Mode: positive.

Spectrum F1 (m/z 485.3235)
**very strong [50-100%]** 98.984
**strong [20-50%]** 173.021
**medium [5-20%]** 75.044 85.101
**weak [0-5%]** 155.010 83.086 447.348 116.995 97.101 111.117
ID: A weak lead: LPG O-17:0, C23H49O8P, [M+H]+. RT 9.8 min.
Peaks: m/z 173.021 C3H10O6P+; m/z 155.010 C3H8O5P+; m/z 98.984 H4O4P+; m/z 85.101 C6H13+; m/z 75.044 C3H7O2+

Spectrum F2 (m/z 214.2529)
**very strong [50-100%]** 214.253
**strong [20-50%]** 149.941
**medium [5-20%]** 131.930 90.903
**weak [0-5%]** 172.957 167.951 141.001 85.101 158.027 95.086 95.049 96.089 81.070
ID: Tentative composition C14H32N+. RT 9.5 min.

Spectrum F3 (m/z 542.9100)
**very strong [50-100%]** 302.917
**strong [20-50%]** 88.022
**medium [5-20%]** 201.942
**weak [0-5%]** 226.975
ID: Likely inorganic or metal-containing ion. RT 7.8 min.

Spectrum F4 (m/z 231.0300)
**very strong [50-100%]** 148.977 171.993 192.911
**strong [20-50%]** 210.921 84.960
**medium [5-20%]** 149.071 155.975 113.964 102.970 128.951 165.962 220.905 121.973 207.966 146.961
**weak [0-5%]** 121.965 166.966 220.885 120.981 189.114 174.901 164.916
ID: Likely inorganic or metal-containing ion. RT 13.1 min.

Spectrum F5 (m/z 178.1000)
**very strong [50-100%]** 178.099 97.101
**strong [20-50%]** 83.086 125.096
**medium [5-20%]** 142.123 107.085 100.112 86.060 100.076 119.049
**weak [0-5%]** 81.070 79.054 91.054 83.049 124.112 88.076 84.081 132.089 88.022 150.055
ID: Tentatively 8-chlorooctanamide, NC(=O)CCCCCCCCl (C8H16ClNO, [M+H]+). Likely class: Fatty Acyls. RT 6.6 min.
Peaks: m/z 178.099 C8H17ClNO+ precursor; m/z 142.123 C8H16NO+ loss of HCl; m/z 100.112 C6H14N+ loss of C2H3ClO; m/z 100.076 C5H10NO+ loss of C3H7Cl; m/z 97.101 C7H13+ loss of CH4ClNO; m/z 86.060 C4H8NO+ loss of C4H9Cl; m/z 83.086 C6H11+ loss of C2H6ClNO; m/z 81.070 C6H9+ loss of C2H8ClNO; m/z 79.054 C6H7+ loss of C2H10ClNO
Candidates for C8H16ClNO [M+H]+, with the chance of each: 8-chlorooctanamide, NC(=O)CCCCCCCCl, p=64%; not listed, p=36%

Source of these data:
Source given for the study: environmental samples
Mass spectrometer: Q Exactive
Method: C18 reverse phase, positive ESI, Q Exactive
Material: seawater dissolved organic matter
Extract: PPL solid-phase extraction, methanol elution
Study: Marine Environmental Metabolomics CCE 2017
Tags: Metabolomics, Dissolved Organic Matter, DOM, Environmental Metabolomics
